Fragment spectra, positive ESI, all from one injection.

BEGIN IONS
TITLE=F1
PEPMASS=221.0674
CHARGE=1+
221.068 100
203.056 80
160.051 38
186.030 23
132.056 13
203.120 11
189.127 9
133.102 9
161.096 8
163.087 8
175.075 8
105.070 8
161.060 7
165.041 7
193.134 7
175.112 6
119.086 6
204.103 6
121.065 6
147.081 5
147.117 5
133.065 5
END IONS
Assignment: Low-mass fragments fit 165.041 C6H5N4O2+, 132.056 C7H6N3+, 105.070 C8H9+. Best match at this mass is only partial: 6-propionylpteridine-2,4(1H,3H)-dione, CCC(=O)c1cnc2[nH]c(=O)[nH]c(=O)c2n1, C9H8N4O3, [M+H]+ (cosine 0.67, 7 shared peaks). RT 3.3 min.

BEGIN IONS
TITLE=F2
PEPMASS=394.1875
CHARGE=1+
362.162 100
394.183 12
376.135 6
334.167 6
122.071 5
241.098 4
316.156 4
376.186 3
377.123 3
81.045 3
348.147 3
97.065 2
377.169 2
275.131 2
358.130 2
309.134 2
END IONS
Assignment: Low-mass fragments fit 122.071 C6H8N3+. RT 3.8 min.

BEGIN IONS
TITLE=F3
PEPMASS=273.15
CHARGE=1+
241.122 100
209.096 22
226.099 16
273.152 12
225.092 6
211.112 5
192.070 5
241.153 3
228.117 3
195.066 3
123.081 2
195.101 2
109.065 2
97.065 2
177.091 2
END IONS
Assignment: No confident match or formula. RT 3.9 min.

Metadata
Source given for the study: environmental samples
MS platform: Q Exactive
Study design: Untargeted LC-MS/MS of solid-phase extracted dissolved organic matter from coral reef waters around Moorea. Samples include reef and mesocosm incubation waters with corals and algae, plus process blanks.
Run details: material: reef seawater dissolved organic matter (PPL extract); extract: solid-phase extraction (PPL); setting: coral reef, Moorea
Study: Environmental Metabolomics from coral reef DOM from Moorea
